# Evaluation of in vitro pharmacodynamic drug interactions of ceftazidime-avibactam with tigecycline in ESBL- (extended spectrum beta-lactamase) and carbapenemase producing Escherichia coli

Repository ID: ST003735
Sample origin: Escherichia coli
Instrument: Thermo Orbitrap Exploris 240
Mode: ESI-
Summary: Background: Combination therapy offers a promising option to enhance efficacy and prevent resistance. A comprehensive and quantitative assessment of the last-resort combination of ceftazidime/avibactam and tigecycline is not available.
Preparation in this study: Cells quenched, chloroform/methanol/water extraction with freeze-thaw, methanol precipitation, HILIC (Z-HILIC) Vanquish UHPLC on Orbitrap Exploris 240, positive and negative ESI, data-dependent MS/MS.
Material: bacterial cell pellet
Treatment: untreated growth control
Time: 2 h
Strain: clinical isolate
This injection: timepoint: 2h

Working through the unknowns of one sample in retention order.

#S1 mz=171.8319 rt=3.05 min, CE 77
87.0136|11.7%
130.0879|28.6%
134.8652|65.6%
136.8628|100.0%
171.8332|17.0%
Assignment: Likely inorganic or metal-containing ion. A better scan would help confirm this.

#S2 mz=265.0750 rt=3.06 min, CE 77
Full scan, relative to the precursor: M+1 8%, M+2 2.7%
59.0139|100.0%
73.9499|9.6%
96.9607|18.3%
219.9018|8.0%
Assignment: Best ion formula, uncertain: C10H17O6S-.
Assigned peaks: 59.0139 = C2H3O2-; 96.9607 = HO4S-

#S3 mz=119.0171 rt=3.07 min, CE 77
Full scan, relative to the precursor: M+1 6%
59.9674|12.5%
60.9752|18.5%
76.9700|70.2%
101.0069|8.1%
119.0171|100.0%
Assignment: Best ion formula, uncertain: C4H7O2S-.
Assigned peaks: 60.9752 = CHOS-; 76.9700 = CHO2S-; 101.0069 = C4H5OS-; 119.0171 = precursor

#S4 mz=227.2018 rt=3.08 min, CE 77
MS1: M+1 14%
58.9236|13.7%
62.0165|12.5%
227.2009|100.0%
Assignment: Ion formula C14H27O2-; adduct and structure open. A better scan would help confirm this.

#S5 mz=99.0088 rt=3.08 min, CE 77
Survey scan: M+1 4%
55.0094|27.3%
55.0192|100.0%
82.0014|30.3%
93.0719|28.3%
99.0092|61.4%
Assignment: Ion C4H3O3-, likely [M-H]- of C4H4O3; structure open.
Candidates for C4H4O3 [M-H]-, with the chance of each: Succinic anhydride, O=C1CCC(=O)O1, p=30%; O=C(O)C1C2OC21 (in silico), p=3%; something else, p=67%
Assigned peaks: 55.0192 = C3H3O-; 99.0092 = precursor

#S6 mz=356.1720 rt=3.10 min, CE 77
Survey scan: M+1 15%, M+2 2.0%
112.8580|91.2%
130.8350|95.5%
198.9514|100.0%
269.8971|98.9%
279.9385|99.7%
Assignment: Best ion formula, uncertain: C17H26NO7-. A better scan would help confirm this. Much of the strong signal is not assigned to this ion.

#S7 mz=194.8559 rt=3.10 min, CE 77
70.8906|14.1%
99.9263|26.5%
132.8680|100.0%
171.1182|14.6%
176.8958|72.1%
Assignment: Likely inorganic or metal-containing ion. A better scan would help confirm this. The spectrum may be mixed.

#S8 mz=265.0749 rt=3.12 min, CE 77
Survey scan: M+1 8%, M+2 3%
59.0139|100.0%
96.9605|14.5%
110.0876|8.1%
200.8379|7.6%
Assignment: Best ion formula, uncertain: C10H17O6S-.
Assigned peaks: 59.0139 = C2H3O2-; 96.9605 = HO4S-

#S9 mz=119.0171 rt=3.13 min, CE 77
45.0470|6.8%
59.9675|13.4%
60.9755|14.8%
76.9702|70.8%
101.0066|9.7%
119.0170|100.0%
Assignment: Best ion formula, uncertain: C4H7O2S-. Class: Sulfonyls.
Assigned peaks: 60.9755 = CHOS-; 76.9702 = CHO2S-; 101.0066 = C4H5OS-; 119.0170 = precursor

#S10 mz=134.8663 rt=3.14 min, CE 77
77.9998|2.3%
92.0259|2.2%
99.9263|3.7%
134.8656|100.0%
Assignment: Likely inorganic or metal-containing ion. A better scan would help confirm this. The spectrum may be mixed.

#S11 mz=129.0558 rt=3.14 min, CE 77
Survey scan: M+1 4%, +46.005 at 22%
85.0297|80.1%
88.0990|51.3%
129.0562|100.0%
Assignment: Ion C6H9O3-, likely [M-H]- of C6H10O3; structure open. A better scan would help confirm this.
Candidates for C6H10O3 [M-H]-, with the chance of each: 6-Oxohexanoic acid, O=CCCCCC(=O)O, p=25%; 4-keto-n-caproic acid, CCC(=O)CCC(=O)O, p=11%; 4,5-dihydroxyhex-5-enal, C=C(O)C(O)CCC=O, p=4%; something else, p=60%
Assigned peaks: 85.0297 = C4H5O2-; 129.0562 = precursor

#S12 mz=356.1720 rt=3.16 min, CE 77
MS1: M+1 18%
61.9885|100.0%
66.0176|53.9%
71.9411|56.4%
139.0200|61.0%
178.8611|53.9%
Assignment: Best ion formula, uncertain: C17H26NO7-. A better scan would help confirm this. Much of the strong signal is not assigned to this ion.

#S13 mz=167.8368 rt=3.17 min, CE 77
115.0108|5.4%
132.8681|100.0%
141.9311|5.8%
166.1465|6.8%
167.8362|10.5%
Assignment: Likely inorganic or metal-containing ion.

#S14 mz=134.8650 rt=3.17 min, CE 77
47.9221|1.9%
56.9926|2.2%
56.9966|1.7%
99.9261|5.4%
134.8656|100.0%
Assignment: Likely inorganic or metal-containing ion. A better scan would help confirm this. The spectrum may be mixed.

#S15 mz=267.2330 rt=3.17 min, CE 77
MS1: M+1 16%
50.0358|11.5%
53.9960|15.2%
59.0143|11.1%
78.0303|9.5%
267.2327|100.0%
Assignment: Ion formula C17H31O2-; adduct and structure open. A better scan would help confirm this.

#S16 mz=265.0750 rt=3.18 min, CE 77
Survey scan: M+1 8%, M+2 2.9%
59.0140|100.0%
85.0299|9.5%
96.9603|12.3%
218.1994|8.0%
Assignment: Ion C10H17O6S-, likely [M-H]- of C10H18O6S; structure open. A better scan would help confirm this.
Assigned peaks: 59.0140 = C2H3O2-; 85.0299 = C4H5O2-; 96.9603 = HO4S-

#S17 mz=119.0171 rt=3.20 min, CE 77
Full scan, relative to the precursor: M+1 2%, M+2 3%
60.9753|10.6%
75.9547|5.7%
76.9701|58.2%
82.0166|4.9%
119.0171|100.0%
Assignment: Best ion formula, uncertain: C4H7O2S-.
Assigned peaks: 60.9753 = CHOS-; 76.9701 = CHO2S-; 119.0171 = precursor

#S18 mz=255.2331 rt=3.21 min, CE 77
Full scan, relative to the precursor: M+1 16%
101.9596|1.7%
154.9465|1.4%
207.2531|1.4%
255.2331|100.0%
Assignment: Ion formula C16H31O2-; adduct and structure open. Possibly formed in the source.

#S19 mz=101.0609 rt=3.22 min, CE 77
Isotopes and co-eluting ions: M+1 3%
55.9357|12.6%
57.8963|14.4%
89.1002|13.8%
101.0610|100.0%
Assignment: Best ion formula, uncertain: C5H9O2-.

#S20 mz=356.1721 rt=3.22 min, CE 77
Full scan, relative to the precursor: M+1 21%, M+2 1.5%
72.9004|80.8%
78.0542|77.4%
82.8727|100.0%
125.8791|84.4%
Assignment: Best ion formula, uncertain: C17H26NO7-. A better scan would help confirm this. Much of the strong signal is not assigned to this ion.

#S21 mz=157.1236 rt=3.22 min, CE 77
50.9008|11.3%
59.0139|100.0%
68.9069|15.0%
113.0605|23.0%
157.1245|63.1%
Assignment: Ion C9H17O2-, likely [M-H]- of C9H18O2; structure open. The spectrum may be mixed.
Candidates for C9H18O2 [M-H]-, with the chance of each: Heptyl acetate, CCCCCCCOC(C)=O, p=28%; something else, p=72%
Assigned peaks: 59.0139 = C2H3O2-; 113.0605 = C6H9O2-; 157.1245 = precursor

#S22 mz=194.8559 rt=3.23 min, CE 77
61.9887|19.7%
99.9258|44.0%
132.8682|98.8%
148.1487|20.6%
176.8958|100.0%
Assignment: Likely inorganic or metal-containing ion. The spectrum may be mixed.

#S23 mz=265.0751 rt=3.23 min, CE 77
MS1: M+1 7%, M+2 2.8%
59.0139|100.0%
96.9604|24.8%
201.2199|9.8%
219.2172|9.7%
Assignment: Best ion formula, uncertain: C10H17O6S-.
Assigned peaks: 59.0139 = C2H3O2-; 96.9604 = HO4S-

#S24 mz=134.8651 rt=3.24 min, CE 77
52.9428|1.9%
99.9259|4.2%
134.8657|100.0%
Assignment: Likely inorganic or metal-containing ion. A better scan would help confirm this. The spectrum may be mixed.

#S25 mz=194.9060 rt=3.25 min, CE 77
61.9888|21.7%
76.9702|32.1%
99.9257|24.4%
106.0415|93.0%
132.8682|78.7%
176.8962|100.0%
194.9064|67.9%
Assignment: Likely inorganic or metal-containing ion.

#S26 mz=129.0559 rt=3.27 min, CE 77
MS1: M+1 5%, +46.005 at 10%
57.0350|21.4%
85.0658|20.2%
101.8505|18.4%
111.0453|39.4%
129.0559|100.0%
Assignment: Ion C6H9O3-, likely [M-H]- of C6H10O3; structure open.
Candidates for C6H10O3 [M-H]-, with the chance of each: 6-Oxohexanoic acid, O=CCCCCC(=O)O, p=37%; 4-keto-n-caproic acid, CCC(=O)CCC(=O)O, p=14%; 2-hydroxy-2-methylpentanedial, CC(O)(C=O)CCC=O, p=9%; something else, p=40%
Assigned peaks: 57.0350 = C3H5O-; 85.0658 = C5H9O-; 111.0453 = C6H7O2-; 129.0559 = precursor

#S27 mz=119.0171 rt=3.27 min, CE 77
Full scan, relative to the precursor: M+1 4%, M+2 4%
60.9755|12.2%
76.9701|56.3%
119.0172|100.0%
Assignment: Best ion formula, uncertain: C4H7O2S-.
Assigned peaks: 60.9755 = CHOS-; 76.9701 = CHO2S-; 119.0172 = precursor

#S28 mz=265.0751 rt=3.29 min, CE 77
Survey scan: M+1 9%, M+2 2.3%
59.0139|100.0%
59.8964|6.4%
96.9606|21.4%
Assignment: Best ion formula, uncertain: C10H17O6S-.
Assigned peaks: 59.0139 = C2H3O2-; 96.9606 = HO4S-

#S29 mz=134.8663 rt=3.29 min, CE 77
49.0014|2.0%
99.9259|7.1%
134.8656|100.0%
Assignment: Likely inorganic or metal-containing ion. A better scan would help confirm this. The spectrum may be mixed.

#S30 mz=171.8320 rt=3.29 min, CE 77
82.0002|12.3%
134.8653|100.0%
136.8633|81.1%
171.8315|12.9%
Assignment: Likely inorganic or metal-containing ion. A better scan would help confirm this.

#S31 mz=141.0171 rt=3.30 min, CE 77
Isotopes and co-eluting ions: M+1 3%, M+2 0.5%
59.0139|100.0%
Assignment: Best ion formula, uncertain: C4H6NaO4-. This ion alone may not settle the call.
Assigned peaks: 59.0139 = C2H3O2-

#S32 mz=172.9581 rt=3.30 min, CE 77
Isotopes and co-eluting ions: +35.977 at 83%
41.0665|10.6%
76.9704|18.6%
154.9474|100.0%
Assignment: Likely inorganic or metal-containing ion. A better scan would help confirm this.

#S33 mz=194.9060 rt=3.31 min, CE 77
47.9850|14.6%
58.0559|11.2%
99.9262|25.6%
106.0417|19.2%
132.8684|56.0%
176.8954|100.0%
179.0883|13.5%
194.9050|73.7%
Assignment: Likely inorganic or metal-containing ion. A better scan would help confirm this.

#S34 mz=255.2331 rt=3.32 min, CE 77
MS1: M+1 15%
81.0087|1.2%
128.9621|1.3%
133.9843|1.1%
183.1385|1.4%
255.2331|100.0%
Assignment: Ion formula C16H31O2-; adduct and structure open. Possibly formed in the source.
